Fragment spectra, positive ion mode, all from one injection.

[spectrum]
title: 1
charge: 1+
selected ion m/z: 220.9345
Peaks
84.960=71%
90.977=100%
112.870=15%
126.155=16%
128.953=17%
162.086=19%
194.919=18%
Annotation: Likely inorganic or metal-containing ion. Estimated probability 0.80. Retention 10.0 min.

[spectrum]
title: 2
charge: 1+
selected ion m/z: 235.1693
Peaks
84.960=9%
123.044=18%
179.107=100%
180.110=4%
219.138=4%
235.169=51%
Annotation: Likely 3,5-Ditert-butyl-4-hydroxybenzaldehyde, CC(C)(C)c1cc(C=O)cc(C(C)(C)C)c1O or a close isomer (C15H22O2, [M+H]+). Estimated probability 0.76. Retention 10.1 min.
Ranked candidates for C15H22O2 [M+H]+: 3,5-Ditert-butyl-4-hydroxybenzaldehyde, CC(C)(C)c1cc(C=O)cc(C(C)(C)C)c1O: 0.45; 3,5-Di-tert-butylsalicylaldehyde, CC(C)(C)c1cc(C=O)c(O)c(C(C)(C)C)c1: 0.05; not listed: 0.50
Peak assignments: 123.044 C7H7O2+; 179.107 C11H15O2+; 219.138 C14H19O2+; 235.169 C15H23O2+ (precursor)

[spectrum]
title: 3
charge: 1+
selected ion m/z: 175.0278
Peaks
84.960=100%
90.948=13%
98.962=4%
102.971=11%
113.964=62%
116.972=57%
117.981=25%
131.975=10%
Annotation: Likely inorganic or metal-containing ion. Estimated probability 0.80. Retention 10.1 min.

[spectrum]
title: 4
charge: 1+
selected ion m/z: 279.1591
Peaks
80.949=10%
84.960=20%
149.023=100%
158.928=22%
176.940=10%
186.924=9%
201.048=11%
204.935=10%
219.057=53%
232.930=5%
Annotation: C16H23O4+; most likely C16H22O4 as [M+H]+. No structure assigned. Retention 10.3 min.

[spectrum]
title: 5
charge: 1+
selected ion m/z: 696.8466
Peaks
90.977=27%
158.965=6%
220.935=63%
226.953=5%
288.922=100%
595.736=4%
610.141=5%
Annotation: Likely inorganic or metal-containing ion. Estimated probability 0.80. Retention 10.5 min.

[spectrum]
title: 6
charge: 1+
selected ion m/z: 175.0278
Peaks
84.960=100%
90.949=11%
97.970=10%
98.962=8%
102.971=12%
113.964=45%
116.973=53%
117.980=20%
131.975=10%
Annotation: Likely inorganic or metal-containing ion. Estimated probability 0.80. Retention 10.5 min.

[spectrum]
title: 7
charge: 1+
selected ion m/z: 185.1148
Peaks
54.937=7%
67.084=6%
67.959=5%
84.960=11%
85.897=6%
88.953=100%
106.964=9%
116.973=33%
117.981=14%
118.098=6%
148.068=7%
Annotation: Likely inorganic or metal-containing ion. Estimated probability 0.80. Retention 10.6 min.

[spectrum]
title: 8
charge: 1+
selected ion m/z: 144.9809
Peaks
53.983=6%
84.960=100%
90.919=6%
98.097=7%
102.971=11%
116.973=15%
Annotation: Likely inorganic or metal-containing ion. Estimated probability 0.80. Retention 10.9 min.

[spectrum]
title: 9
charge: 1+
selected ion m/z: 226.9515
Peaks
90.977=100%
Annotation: Likely inorganic or metal-containing ion. Estimated probability 0.65. Retention 11.1 min.

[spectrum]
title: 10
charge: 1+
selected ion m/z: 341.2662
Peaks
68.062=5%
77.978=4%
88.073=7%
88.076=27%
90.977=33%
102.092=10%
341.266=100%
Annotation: Fragments with one fitting formula: 102.092 C5H12NO+, 88.076 C4H10NO+. No confident formula. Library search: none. Retention 11.1 min.

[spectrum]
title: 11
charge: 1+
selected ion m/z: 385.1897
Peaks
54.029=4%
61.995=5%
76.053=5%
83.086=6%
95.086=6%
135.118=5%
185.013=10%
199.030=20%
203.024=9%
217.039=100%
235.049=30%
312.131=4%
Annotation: Fragments with one fitting formula: 95.086 C7H11+, 83.086 C6H11+. No confident formula. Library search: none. Retention 11.2 min.

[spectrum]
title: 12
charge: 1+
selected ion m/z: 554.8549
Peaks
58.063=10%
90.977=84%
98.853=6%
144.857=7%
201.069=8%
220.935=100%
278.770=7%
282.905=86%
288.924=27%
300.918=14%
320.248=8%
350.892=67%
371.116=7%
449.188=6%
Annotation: Likely inorganic or metal-containing ion. Estimated probability 0.80. Retention 11.3 min.

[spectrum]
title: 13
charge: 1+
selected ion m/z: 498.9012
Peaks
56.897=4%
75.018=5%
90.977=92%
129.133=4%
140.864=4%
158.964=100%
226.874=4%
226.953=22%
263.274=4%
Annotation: Reads as salt cluster ion (C7H3O10F6Na6+). Estimated probability 0.96. Retention 11.4 min.

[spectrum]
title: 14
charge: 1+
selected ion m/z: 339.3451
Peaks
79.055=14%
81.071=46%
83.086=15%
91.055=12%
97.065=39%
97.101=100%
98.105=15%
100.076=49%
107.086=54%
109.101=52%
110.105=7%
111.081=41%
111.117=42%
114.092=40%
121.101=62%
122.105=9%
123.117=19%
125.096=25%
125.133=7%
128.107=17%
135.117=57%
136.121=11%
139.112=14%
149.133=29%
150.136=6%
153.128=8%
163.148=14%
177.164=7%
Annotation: A weak lead: FA 22:1 amide, C22H43NO, [M+H]+. The selected precursor is its M+1 isotope peak. Estimated probability 0.91. Retention 11.6 min.

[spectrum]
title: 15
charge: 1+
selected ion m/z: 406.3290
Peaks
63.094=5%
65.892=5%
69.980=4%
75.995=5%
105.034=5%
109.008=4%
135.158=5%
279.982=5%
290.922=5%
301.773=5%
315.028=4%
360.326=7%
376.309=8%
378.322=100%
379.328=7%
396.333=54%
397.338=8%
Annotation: The ion is C23H45NNaO3+. Another ion of the same compound would help confirm this. Some main peaks are unassigned, so the spectrum may be mixed. Retention 11.6 min.

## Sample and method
Mass spectrometer: Thermo Fusion
Material: metabolite standards
Run type: standard
Data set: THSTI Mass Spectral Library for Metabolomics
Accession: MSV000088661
